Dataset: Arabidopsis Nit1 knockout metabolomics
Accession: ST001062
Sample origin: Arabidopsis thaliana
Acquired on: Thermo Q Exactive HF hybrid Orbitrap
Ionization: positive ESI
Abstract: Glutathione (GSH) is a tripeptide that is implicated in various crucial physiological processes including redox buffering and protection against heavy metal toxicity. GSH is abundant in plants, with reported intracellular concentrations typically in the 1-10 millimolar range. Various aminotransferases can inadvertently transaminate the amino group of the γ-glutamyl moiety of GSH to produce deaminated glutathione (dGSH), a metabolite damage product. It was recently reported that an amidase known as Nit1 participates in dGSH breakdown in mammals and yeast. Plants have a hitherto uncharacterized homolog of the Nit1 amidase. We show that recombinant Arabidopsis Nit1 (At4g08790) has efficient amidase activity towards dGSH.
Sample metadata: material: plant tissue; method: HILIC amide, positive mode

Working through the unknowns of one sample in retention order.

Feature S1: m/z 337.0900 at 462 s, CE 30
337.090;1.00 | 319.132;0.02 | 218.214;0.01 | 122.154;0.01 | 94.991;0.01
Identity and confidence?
The ion is C11H22KO9+. This ion alone may not settle the call.

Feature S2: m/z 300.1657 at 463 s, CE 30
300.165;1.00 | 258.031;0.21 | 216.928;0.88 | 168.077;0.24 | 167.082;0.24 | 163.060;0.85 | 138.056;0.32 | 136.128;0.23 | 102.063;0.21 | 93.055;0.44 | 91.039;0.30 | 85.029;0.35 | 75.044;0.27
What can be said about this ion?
Best ion formula, uncertain: C11H26NO8+. A better scan would help confirm this. Estimated probability 0.80.
Annotated peaks: m/z 75.044 C3H7O2+; m/z 85.029 C4H5O2+; m/z 91.039 C3H7O3+; m/z 93.055 C3H9O3+; m/z 163.060 C6H11O5+; m/z 300.165 precursor

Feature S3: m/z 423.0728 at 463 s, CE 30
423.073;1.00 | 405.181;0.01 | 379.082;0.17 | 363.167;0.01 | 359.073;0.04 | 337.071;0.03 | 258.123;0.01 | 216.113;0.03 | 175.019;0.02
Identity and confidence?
Precursor loses CO2 to 379.082. Formula candidates: C17H20NaO9S+ 0.51. Top candidate: [M+Na]+ of C17H20O9S. Under C17H20NaO9S+: fragments: 379.082 C16H20NaO7S+, 359.073 C16H16NaO8+, 337.071 C14H18NaO6S+, 175.019 C8H8NaOS+. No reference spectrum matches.

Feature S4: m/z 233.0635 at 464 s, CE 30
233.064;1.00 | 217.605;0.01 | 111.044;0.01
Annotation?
Likely formula C7H14O7 ([M+Na]+, ion C7H14NaO7+). This ion alone may not settle the call. Estimated probability 0.92.
Annotated peaks: m/z 111.044 C6H7O2+; m/z 233.064 precursor

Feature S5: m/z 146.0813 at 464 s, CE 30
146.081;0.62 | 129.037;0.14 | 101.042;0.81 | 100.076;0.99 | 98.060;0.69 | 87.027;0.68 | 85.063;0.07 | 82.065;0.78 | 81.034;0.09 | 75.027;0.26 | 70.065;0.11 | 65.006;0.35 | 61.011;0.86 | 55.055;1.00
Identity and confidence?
[M+H]+ of C6H11NO3; a weak lead is N-Isobutyrylglycine, CC(C)C(=O)NCC(=O)O or something close to it. Estimated probability 0.65. The spectrum may be mixed.
Candidates for C6H11NO3 [M+H]+, with the chance of each: N-Isobutyrylglycine, CC(C)C(=O)NCC(=O)O, p=0.21; O=C(O)C1CCC(O)CN1, p=0.04; something else, p=0.75
Annotated peaks: m/z 55.055 C4H7+; m/z 70.065 C4H8N+; m/z 81.034 C5H5O+; m/z 82.065 C5H8N+; m/z 98.060 C5H8NO+; m/z 100.076 C5H10NO+; m/z 146.081 precursor

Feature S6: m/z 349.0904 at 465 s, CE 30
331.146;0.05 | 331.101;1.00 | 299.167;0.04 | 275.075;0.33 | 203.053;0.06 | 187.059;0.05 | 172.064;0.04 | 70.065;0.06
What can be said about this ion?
The ion is C12H22KO9+. This ion alone may not settle the call.

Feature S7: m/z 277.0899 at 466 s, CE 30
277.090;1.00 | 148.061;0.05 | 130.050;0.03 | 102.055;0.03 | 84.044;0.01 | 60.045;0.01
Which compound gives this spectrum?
The ion is C9H18NaO8+. This ion alone may not settle the call.

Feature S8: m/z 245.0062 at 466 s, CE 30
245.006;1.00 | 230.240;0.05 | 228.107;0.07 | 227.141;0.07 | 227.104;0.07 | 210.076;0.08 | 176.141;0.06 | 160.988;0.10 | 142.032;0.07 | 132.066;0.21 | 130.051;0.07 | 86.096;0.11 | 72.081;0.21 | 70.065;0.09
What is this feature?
No confident formula. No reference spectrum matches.

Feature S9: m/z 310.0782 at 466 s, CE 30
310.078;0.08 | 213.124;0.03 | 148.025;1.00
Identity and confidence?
Best ion formula, uncertain: C11H20NO5S2+. Estimated probability 0.51.
Candidates for C11H19NO5S2 [M+H]+, with the chance of each: CSC=CCC(=N)SC1OC(CO)C(O)C(O)C1O (in silico), p=0.12; something else, p=0.88
Annotated peaks: m/z 148.025 C5H10NS2+; m/z 310.078 precursor

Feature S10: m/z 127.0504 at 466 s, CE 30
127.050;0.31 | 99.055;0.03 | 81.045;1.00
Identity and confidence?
[M+H]+ of C5H6N2O2, probably 4-imidazoleacetic acid, O=C(O)Cc1cnc[nH]1. Class: Azoles. Estimated probability 0.79.
Candidates for C5H6N2O2 [M+H]+, with the chance of each: 4-imidazoleacetic acid, O=C(O)Cc1cnc[nH]1, p=0.79; something else, p=0.21
Annotated peaks: m/z 81.045 C4H5N2+; m/z 127.050 precursor

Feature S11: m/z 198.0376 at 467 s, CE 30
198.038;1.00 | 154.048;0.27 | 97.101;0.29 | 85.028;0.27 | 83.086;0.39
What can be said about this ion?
The ion is C6H9NNaO5+. This ion alone may not settle the call. The spectrum may be mixed.

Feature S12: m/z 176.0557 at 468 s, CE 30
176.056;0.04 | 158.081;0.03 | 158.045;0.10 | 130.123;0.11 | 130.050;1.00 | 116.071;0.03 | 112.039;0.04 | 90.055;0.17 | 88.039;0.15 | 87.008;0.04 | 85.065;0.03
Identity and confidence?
Tentatively Alanine, N-(carboxyacetyl)-, CC(NC(=O)CC(=O)O)C(=O)O (C6H9NO5, [M+H]+). Class: Carboxylic acids and derivatives. Estimated probability 0.64.
Candidates for C6H9NO5 [M+H]+, with the chance of each: Alanine, N-(carboxyacetyl)-, CC(NC(=O)CC(=O)O)C(=O)O, p=0.64; 3-hydroxy-2-(2-oxopropanoylamino)propanoic acid, CC(=O)C(=O)NC(CO)C(=O)O, p=0.05; something else, p=0.31
Annotated peaks: m/z 87.008 C3H3O3+; m/z 88.039 C3H6NO2+; m/z 90.055 C3H8NO2+; m/z 112.039 C5H6NO2+; m/z 130.050 C5H8NO3+; m/z 158.045 C6H8NO4+; m/z 176.056 precursor

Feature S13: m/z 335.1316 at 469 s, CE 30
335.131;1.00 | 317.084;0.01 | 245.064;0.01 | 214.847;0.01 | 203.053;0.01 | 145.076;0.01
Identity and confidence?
Best ion formula, uncertain: C12H24NaO9+. Estimated probability 0.67.
Annotated peaks: m/z 203.053 C6H12NaO6+; m/z 245.064 C8H14NaO7+; m/z 335.131 precursor

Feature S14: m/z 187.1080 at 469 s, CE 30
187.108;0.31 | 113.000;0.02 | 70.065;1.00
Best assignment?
[M+H]+ of C8H14N2O3; a weak lead is H-pro-ala-oh, CC(NC(=O)C1CCCN1)C(=O)O or something close to it. Class: Carboxylic acids and derivatives. Estimated probability 0.51.
Candidates for C8H14N2O3 [M+H]+, with the chance of each: H-pro-ala-oh, CC(NC(=O)C1CCCN1)C(=O)O, p=0.51; something else, p=0.49
Annotated peaks: m/z 70.065 C4H8N+; m/z 187.108 precursor

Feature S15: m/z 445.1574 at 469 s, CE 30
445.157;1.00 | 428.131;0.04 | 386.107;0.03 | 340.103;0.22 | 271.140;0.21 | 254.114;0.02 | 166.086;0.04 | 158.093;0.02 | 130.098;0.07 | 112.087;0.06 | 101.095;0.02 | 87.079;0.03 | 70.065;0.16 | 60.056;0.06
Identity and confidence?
Best ion formula, uncertain: C17H25N4O10+. Class: Carboxylic acids and derivatives. Estimated probability 0.81.
Annotated peaks: m/z 70.065 C4H8N+; m/z 112.087 C5H10N3+; m/z 130.098 C5H12N3O+; m/z 158.093 C6H12N3O2+; m/z 166.086 C9H12NO2+; m/z 254.114 C11H16N3O4+; m/z 271.140 C11H19N4O4+; m/z 340.103 C15H18NO8+; m/z 428.131 C17H22N3O10+; m/z 445.157 precursor

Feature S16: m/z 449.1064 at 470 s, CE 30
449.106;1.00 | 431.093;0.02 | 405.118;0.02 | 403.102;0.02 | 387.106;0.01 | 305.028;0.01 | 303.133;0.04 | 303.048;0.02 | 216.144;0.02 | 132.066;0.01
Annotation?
The ion is C16H26KO12+. This ion alone may not settle the call.

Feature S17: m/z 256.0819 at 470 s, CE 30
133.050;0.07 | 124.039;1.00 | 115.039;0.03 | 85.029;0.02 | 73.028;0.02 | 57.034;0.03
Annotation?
[M]+ of C11H14NO6, probably ribosylnicotinic acid, O=C([O-])c1ccc[n+](C2OC(CO)C(O)C2O)c1. Class: Organooxygen compounds. Estimated probability 0.83.
Candidates for C11H13NO6 [M]+, with the chance of each: ribosylnicotinic acid, O=C([O-])c1ccc[n+](C2OC(CO)C(O)C2O)c1, p=0.83; something else, p=0.17
Annotated peaks: m/z 124.039 C6H6NO2+ (piece *[n+]1cccc(C(=O)[O-])c1); m/z 133.050 C5H9O4+ (piece *C1OC(CO)C(O)C1O)

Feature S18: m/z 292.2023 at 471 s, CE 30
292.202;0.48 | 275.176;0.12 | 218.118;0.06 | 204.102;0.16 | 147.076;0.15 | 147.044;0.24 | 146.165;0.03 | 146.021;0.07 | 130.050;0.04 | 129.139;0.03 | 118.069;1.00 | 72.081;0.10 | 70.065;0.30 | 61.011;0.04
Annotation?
The ion is C16H26N3O2+.

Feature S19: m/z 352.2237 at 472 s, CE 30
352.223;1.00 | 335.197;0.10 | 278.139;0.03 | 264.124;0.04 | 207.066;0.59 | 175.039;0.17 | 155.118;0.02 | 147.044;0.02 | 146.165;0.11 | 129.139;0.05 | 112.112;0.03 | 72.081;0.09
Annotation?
[M+H]+ of C18H29N3O4, probably COc1cc(C=CC(=O)NCCCCNCCCN)cc(OC)c1O. Class: Phenols. Estimated probability 0.74.
Candidates for C18H29N3O4 [M+H]+, with the chance of each: COc1cc(C=CC(=O)NCCCCNCCCN)cc(OC)c1O, p=0.74; something else, p=0.26
Annotated peaks: m/z 72.081 C4H10N+; m/z 112.112 C7H14N+; m/z 129.139 C7H17N2+ (piece *CCCCNCCCN); m/z 146.165 C7H20N3+ (piece *NCCCCNCCCN); m/z 175.039 C10H7O3+; m/z 207.066 C11H11O4+ (piece *C(=O)C=Cc1cc(OC)c(O)c(OC)c1); m/z 264.124 C14H18NO4+ (piece *CCCNC(=O)C=Cc1cc(OC)c(O)c(OC)c1); m/z 278.139 C15H20NO4+ (piece *CCCCNC(=O)C=Cc1cc(OC)c(O)c(OC)c1); m/z 335.197 C18H27N2O4+; m/z 352.223 precursor

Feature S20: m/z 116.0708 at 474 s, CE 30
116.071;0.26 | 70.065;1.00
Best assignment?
Proline, O=C(O)C1CCCN1; C5H9NO2, [M+H]+. No standard was run. Class: Carboxylic acids and derivatives. A better scan would help confirm this. Estimated probability 0.90.
Candidates for C5H9NO2 [M+H]+, with the chance of each: Proline, O=C(O)C1CCCN1, p=0.90; something else, p=0.10
Annotated peaks: m/z 70.065 C4H8N+ pyrrolinium (proline/pyrrolidine immonium); m/z 116.071 precursor

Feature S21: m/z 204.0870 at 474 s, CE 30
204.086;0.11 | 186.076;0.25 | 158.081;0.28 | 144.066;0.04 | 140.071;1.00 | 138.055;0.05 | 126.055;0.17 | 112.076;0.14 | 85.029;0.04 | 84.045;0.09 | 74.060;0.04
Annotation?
Tentatively 2-(2-oxopropylamino)pentanedioic acid, CC(=O)CNC(CCC(=O)O)C(=O)O (C8H13NO5, [M+H]+). Class: Carboxylic acids and derivatives. Estimated probability 0.63.
Candidates for C8H13NO5 [M+H]+, with the chance of each: 2-(2-oxopropylamino)pentanedioic acid, CC(=O)CNC(CCC(=O)O)C(=O)O, p=0.63; something else, p=0.37
Annotated peaks: m/z 84.045 C4H6NO+; m/z 85.029 C4H5O2+; m/z 112.076 C6H10NO+; m/z 126.055 C6H8NO2+; m/z 138.055 C7H8NO2+; m/z 140.071 C7H10NO2+; m/z 144.066 C6H10NO3+; m/z 158.081 C7H12NO3+; m/z 186.076 C8H12NO4+; m/z 204.086 precursor

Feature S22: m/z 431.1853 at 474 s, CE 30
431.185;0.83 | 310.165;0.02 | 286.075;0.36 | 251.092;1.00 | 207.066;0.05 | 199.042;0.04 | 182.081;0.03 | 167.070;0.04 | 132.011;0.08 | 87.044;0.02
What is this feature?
Formula candidates: C19H31N2O7S+ 0.86. Under C19H31N2O7S+: fragment formulas: 286.075 C12H16NO5S+, 251.092 C13H15O5+, 207.066 C11H11O4+, 167.070 C9H11O3+, 132.011 C4H6NO2S+. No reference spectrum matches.

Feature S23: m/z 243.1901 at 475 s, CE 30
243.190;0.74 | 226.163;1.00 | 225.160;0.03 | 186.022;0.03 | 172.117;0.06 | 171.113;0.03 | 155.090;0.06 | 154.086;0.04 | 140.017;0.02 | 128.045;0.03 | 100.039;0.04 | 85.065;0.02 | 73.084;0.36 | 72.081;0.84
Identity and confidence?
The ion is C12H24N3O2+. What was isolated is the M+1 isotope of that ion.

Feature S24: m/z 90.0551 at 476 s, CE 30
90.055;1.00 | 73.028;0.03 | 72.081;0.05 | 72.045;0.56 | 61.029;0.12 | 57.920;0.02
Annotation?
The ion is C3H8NO2+. A better scan would help confirm this. Estimated probability 0.98.
Annotated peaks: m/z 61.029 C2H5O2+; m/z 72.045 C3H6NO+; m/z 73.028 C3H5O2+; m/z 90.055 precursor

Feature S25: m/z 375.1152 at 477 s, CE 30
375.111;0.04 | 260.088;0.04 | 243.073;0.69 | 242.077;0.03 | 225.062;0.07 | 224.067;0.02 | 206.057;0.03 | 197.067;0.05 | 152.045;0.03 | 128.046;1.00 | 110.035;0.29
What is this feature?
[M+H]+ of C13H18N4O9, probably Nc1c(C(=O)NC(CC(=O)O)C(=O)O)ncn1C1OC(CO)C(O)C1O. Class: Purine nucleosides. Estimated probability 0.74.
Candidates for C13H18N4O9 [M+H]+, with the chance of each: Nc1c(C(=O)NC(CC(=O)O)C(=O)O)ncn1C1OC(CO)C(O)C1O, p=0.74; something else, p=0.26
Annotated peaks: m/z 110.035 C4H4N3O+; m/z 128.046 C4H6N3O2+; m/z 197.067 C7H9N4O3+; m/z 225.062 C8H9N4O4+; m/z 243.073 C8H11N4O5+ (piece *n1cnc(C(=O)NC(CC(=O)O)C(=O)O)c1N); m/z 260.088 C9H14N3O6+; m/z 375.111 precursor

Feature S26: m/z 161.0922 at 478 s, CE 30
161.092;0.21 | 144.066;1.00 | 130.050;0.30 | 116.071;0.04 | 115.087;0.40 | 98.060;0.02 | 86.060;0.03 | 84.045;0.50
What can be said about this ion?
Tentatively N5-methylglutamine, CNC(=O)CCC(N)C(=O)O (C6H12N2O3, [M+H]+). Class: Carboxylic acids and derivatives. Estimated probability 0.69.
Candidates for C6H12N2O3 [M+H]+, with the chance of each: N5-methylglutamine, CNC(=O)CCC(N)C(=O)O, p=0.69; something else, p=0.31
Annotated peaks: m/z 84.045 C4H6NO+; m/z 115.087 C5H11N2O+; m/z 116.071 C5H10NO2+; m/z 130.050 C5H8NO3+; m/z 144.066 C6H10NO3+; m/z 161.092 precursor

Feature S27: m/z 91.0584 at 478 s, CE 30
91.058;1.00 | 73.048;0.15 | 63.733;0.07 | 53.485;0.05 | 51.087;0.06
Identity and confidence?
The ion is C3H8NO2+. What was isolated is the M+1 isotope of that ion.

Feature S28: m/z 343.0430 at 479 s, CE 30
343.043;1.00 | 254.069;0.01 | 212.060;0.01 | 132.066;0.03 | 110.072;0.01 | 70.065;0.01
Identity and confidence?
Fragments with one fitting formula: 132.066 C5H10NO3+, 110.072 C5H8N3+, 70.065 C4H8N+. No confident formula. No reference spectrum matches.

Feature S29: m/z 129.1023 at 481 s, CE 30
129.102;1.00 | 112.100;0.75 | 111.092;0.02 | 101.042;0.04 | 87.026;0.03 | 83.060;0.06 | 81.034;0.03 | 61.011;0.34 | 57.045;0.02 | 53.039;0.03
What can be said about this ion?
Likely formula C6H12N2O ([M+H]+, ion C6H13N2O+). Estimated probability 0.89.
Candidates for C6H12N2O [M+H]+, with the chance of each: N-(3,4,5,6-tetrahydro-2H-azepin-7-yl)hydroxylamine, ONC1=NCCCCC1, p=0.19; 1-oxido-4-aza-1-azoniabicyclo[2.2.2]octane, [O-][N+]12CCN(CC1)CC2, p=0.07; something else, p=0.74
Annotated peaks: m/z 83.060 C4H7N2+; m/z 129.102 precursor
